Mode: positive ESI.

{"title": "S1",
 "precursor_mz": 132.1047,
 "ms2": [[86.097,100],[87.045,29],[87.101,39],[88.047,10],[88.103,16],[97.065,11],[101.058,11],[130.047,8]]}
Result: Fragments with one fitting formula: 87.045 C4H7O2+. Retention time: 29 s.

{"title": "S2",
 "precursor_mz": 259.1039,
 "ms2": [[86.097,30,"C5H12N+"],[110.036,100,"C4H4N3O+"],[110.067,11],[111.031,27],[116.071,12,"C5H10NO2+"],[128.044,13],[130.073,14],[132.103,27],[132.124,11],[182.083,11]]}
Result: Tentatively Acadesine, NC(=O)c1ncn(C2OC(CO)C(O)C2O)c1N (C9H14N4O5, [M+H]+). (p = 0.56). Retention time: 36 s.
Structure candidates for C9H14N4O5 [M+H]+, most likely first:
- Acadesine, NC(=O)c1ncn(C2OC(CO)C(O)C2O)c1N (0.56)
- none of these (0.44)

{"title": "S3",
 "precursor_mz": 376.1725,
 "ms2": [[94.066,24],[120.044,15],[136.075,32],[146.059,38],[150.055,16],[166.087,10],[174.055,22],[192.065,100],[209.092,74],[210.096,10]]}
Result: Fragments with one fitting formula: 94.066 C6H8N+. Retention time: 66 s.

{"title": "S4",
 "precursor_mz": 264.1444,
 "ms2": [[87.030,13],[131.057,12],[132.100,9],[138.089,9],[182.118,36,"C10H16NO2+ loss of CH6O4"],[183.121,12],[200.128,100,"C10H18NO3+ loss of CH2O2 + H2O"],[201.130,10],[228.122,34,"C11H18NO4+ loss of 2 H2O"],[246.150,11]]}
Result: Best ion formula, uncertain: C11H22NO6+. (p = 0.80). Retention time: 45 s.

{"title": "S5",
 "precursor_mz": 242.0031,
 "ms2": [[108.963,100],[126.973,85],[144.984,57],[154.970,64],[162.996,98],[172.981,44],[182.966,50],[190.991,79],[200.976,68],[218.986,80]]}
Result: Reads as inorganic or metal-containing ion. (p = 0.80). Retention time: 14 s.

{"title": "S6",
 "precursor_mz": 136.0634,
 "ms2": [[92.026,20,"C2H7NOP+ loss of CH4N2"],[94.042,5,"C2H9NOP+ loss of CH2N2"],[109.052,5,"C2H10N2OP+ loss of HCN"],[119.036,100,"C3H8N2OP+ loss of NH3"],[120.038,8],[136.063,37,"precursor"]]}
Result: Best ion formula, uncertain: C3H11N3OP+. Possibly formed in the source. (p = 0.71). Retention time: 23 s.

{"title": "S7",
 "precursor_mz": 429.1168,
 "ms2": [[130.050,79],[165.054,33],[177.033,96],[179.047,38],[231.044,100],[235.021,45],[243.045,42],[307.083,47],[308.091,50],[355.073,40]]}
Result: Fragments with one fitting formula: 130.050 C5H8NO3+. Retention time: 41 s.

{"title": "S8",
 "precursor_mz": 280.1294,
 "ms2": [[93.071,3],[103.054,19,"C8H7+"],[120.081,100,"C8H10N+"],[121.083,12],[128.108,3],[133.062,5],[134.054,3],[151.069,3],[175.917,4],[234.133,4]]}
Result: Likely formula C13H17N3O4 ([M+H]+, ion C13H18N3O4+). (p = 0.79). Retention time: 61 s.
Structure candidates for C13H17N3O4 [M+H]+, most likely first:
- Phe-Asn, NC(=O)CC(NC(=O)C(N)Cc1ccccc1)C(=O)O (0.19)
- Phe-Gly-Gly, NC(Cc1ccccc1)C(=O)NCC(=O)NCC(=O)O (0.07)
- none of these (0.74)

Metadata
Organism: Solanum tuberosum
Instrument: maXis Impact
Sample metadata: treatment: raw (unprocessed); method: C18 reversed-phase, positive polarity, maXis Impact; material: potato tuber; strain: Russet Burbank; flesh color: White
Dataset: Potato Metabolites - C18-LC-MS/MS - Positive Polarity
